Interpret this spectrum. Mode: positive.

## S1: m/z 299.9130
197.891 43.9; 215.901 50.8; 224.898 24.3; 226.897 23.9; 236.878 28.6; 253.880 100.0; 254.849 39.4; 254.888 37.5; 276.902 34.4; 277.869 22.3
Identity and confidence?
Likely inorganic or metal-containing ion. Estimated probability 0.80. Retention 11.4 min.

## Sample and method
Organism: Homo sapiens
Instrument: Q Exactive
Study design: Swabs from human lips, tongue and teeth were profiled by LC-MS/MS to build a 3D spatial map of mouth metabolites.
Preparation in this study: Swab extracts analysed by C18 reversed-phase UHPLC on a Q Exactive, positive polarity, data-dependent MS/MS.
Method: C18 RP-UHPLC, Q Exactive, positive mode
Material: mouth swab
Project: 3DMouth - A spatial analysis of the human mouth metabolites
Keywords: Human, Swab, Mouth, Teeth
